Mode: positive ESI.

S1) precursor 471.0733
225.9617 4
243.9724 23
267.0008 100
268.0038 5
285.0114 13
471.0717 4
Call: Reads as siloxane background ion. Estimated probability 0.95.

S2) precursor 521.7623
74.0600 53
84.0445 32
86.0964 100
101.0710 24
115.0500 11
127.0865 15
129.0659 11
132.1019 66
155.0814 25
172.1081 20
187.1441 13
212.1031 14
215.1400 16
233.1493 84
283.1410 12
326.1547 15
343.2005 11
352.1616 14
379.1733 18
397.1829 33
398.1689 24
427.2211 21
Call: By mass alone: 172.1081 C7H14N3O2+, 155.0814 C7H11N2O2+, 132.1019 C6H14NO2+, 129.0659 C5H9N2O2+, 127.0865 C6H11N2O+, 115.0500 C4H7N2O2+, 101.0710 C4H9N2O+, 86.0964 C5H12N+, 84.0445 C4H6NO+, 74.0600 C3H8NO+. Possible markers: 86.0964 (leucine or isoleucine immonium), 84.0445 (glutamate or glutamine fragment).

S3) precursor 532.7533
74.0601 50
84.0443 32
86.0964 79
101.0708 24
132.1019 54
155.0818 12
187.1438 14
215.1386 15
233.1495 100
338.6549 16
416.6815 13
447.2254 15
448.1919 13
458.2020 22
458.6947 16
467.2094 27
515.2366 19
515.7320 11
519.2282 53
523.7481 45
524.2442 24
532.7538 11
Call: By mass alone: 155.0818 C7H11N2O2+, 132.1019 C6H14NO2+, 101.0708 C4H9N2O+, 86.0964 C5H12N+, 84.0443 C4H6NO+, 74.0601 C3H8NO+. Possible markers: 86.0964 (leucine or isoleucine immonium), 84.0443 (glutamate or glutamine fragment).

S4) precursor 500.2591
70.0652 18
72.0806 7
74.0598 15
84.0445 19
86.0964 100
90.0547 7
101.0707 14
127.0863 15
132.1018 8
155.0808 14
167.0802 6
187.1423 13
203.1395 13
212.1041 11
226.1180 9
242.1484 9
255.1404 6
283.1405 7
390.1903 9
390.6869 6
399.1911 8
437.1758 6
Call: By mass alone: 132.1018 C6H14NO2+, 127.0863 C6H11N2O+, 101.0707 C4H9N2O+, 90.0547 C3H8NO2+, 86.0964 C5H12N+, 84.0445 C4H6NO+, 74.0598 C3H8NO+, 72.0806 C4H10N+, 70.0652 C4H8N+. Possible markers: 86.0964 (leucine or isoleucine immonium), 84.0445 (glutamate or glutamine fragment), 70.0652 (proline immonium).

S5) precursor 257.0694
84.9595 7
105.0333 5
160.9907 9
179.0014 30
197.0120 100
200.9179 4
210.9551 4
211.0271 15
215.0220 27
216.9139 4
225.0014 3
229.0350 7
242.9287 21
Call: Precursor loses C3H6 to 215.0220, C2H6O to 211.0271.

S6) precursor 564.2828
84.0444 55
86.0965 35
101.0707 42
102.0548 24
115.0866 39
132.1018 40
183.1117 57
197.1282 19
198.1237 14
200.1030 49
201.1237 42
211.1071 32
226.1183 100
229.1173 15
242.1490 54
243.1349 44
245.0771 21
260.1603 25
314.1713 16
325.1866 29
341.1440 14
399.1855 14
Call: By mass alone: 132.1018 C6H14NO2+, 115.0866 C5H11N2O+, 102.0548 C4H8NO2+, 101.0707 C4H9N2O+, 86.0965 C5H12N+, 84.0444 C4H6NO+. Possible markers: 86.0965 (leucine or isoleucine immonium), 84.0444 (glutamate or glutamine fragment).

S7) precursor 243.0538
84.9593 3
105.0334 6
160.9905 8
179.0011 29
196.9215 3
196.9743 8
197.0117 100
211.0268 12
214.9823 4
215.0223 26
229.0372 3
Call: Reads as metal adduct ion. Estimated probability 0.63.

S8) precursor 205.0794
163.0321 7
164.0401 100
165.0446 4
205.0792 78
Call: Likely formula C11H12N2S ([M+H]+, ion C11H13N2S+). Estimated probability 0.77.
Assigned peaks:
163.0321: C8H7N2S+ (loss of C3H6)
164.0401: C8H8N2S+•
205.0792: C11H13N2S+ precursor
Chance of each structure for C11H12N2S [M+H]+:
1-methyl-2-prop-2-enylsulfanylbenzimidazole, C=CCSc1nc2ccccc2n1C, p=0.21
something else, p=0.79

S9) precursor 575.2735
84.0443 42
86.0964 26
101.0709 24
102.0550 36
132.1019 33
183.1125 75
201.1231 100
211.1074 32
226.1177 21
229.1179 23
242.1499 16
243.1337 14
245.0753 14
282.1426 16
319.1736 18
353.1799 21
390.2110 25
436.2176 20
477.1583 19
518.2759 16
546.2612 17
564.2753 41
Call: By mass alone: 132.1019 C6H14NO2+, 102.0550 C4H8NO2+, 101.0709 C4H9N2O+, 86.0964 C5H12N+, 84.0443 C4H6NO+. Possible markers: 86.0964 (leucine or isoleucine immonium), 84.0443 (glutamate or glutamine fragment).

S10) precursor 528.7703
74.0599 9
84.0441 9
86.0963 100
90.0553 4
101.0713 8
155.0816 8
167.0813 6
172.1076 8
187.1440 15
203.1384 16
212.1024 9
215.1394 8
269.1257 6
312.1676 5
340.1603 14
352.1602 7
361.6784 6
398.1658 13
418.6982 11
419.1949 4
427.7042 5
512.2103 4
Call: By mass alone: 172.1076 C7H14N3O2+, 167.0813 C8H11N2O2+, 155.0816 C7H11N2O2+, 101.0713 C4H9N2O+, 86.0963 C5H12N+, 84.0441 C4H6NO+, 74.0599 C3H8NO+. Possible markers: 86.0963 (leucine or isoleucine immonium).

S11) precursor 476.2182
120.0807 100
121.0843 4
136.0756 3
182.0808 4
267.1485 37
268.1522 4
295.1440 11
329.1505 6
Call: Tentatively Phe-Phe-Tyr, NC(Cc1ccccc1)C(=O)NC(Cc1ccccc1)C(=O)NC(Cc1ccc(O)cc1)C(=O)O or a related isomer (C27H29N3O5, [M+H]+). Estimated probability 0.57.
Assigned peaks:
120.0807: C8H10N+
182.0808: C9H12NO3+
267.1485: C17H19N2O+
295.1440: C18H19N2O2+ (loss of C9H11NO3)
Chance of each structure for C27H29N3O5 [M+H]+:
Phe-Phe-Tyr, NC(Cc1ccccc1)C(=O)NC(Cc1ccccc1)C(=O)NC(Cc1ccc(O)cc1)C(=O)O, p=0.57
Phe-Tyr-Phe, NC(Cc1ccccc1)C(=O)NC(Cc1ccc(O)cc1)C(=O)NC(Cc1ccccc1)C(=O)O, p=0.06
something else, p=0.37

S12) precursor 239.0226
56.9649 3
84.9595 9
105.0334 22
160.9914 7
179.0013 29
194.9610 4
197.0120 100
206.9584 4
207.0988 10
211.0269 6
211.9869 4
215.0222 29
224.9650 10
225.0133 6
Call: Reads as metal adduct ion. Estimated probability 0.59.

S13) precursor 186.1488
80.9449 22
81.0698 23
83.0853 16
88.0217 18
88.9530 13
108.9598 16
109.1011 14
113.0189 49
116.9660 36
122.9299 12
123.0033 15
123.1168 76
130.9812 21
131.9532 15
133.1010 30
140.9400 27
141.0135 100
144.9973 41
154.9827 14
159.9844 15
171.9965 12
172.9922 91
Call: Ion formula probably C10H20NO2+. Some main peaks are unassigned, so the spectrum may be mixed.

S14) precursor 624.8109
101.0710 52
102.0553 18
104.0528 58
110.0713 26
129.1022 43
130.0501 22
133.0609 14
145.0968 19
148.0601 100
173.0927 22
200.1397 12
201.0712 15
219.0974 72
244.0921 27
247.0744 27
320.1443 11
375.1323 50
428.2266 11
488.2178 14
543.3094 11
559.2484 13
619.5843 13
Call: By mass alone: 148.0601 C5H10NO4+, 145.0968 C6H13N2O2+, 130.0501 C5H8NO3+, 129.1022 C6H13N2O+, 110.0713 C5H8N3+, 102.0553 C4H8NO2+, 101.0710 C4H9N2O+. Possible markers: 110.0713 (histidine immonium).

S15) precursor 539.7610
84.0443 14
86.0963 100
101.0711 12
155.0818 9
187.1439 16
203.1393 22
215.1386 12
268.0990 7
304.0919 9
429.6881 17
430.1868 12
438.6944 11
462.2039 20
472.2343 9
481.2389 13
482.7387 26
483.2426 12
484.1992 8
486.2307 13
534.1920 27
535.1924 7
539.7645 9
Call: By mass alone: 155.0818 C7H11N2O2+, 101.0711 C4H9N2O+, 86.0963 C5H12N+, 84.0443 C4H6NO+. Possible markers: 86.0963 (leucine or isoleucine immonium).

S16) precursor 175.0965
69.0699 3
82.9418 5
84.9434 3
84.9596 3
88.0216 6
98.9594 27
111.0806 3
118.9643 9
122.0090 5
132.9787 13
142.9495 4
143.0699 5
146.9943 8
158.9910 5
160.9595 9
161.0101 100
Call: Ion formula probably C8H15O4+. This spectrum alone may not be enough to confirm it. Some main peaks are unassigned, so the spectrum may be mixed.

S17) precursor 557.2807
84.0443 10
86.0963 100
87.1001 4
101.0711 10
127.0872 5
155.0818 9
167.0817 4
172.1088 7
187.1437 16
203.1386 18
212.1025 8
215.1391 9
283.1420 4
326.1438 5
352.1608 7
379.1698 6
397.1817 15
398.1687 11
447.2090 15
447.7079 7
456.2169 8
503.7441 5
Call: By mass alone: 155.0818 C7H11N2O2+, 101.0711 C4H9N2O+, 86.0963 C5H12N+, 84.0443 C4H6NO+. Possible markers: 86.0963 (leucine or isoleucine immonium).

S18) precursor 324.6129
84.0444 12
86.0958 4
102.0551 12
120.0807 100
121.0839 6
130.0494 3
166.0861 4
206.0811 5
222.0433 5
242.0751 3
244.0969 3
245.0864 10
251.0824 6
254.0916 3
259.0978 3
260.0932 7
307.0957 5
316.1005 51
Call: By mass alone: 120.0807 C8H10N+, 102.0551 C4H8NO2+, 84.0444 C4H6NO+. Possible markers: 120.0807 (phenylalanine immonium).

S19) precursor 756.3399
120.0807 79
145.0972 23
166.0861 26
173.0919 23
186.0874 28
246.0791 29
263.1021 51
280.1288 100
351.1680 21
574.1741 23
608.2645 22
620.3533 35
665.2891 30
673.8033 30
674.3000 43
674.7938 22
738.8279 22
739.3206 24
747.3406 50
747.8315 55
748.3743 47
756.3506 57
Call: By mass alone: 173.0919 C7H13N2O3+, 166.0861 C9H12NO2+, 145.0972 C6H13N2O2+, 120.0807 C8H10N+. Possible markers: 120.0807 (phenylalanine immonium).

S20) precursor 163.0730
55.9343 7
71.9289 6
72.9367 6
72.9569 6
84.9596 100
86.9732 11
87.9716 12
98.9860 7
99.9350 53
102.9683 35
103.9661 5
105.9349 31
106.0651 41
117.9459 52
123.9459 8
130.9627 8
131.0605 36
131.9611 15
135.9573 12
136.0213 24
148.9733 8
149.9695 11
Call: Reads as inorganic or metal-containing ion. Estimated probability 0.80.

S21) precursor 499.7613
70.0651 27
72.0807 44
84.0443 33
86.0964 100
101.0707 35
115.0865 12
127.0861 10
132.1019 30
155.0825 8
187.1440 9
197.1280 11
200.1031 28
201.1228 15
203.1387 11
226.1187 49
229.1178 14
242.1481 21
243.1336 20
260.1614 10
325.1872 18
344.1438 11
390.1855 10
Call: By mass alone: 132.1019 C6H14NO2+, 127.0861 C6H11N2O+, 115.0865 C5H11N2O+, 101.0707 C4H9N2O+, 86.0964 C5H12N+, 84.0443 C4H6NO+, 72.0807 C4H10N+, 70.0651 C4H8N+. Possible markers: 86.0964 (leucine or isoleucine immonium), 84.0443 (glutamate or glutamine fragment), 70.0651 (proline immonium).

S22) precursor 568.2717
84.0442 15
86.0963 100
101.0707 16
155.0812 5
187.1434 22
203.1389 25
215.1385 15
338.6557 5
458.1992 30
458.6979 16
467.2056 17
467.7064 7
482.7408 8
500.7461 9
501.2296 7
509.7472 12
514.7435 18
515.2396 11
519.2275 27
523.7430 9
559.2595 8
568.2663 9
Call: By mass alone: 155.0812 C7H11N2O2+, 101.0707 C4H9N2O+, 86.0963 C5H12N+, 84.0442 C4H6NO+. Possible markers: 86.0963 (leucine or isoleucine immonium), 84.0442 (glutamate or glutamine fragment).
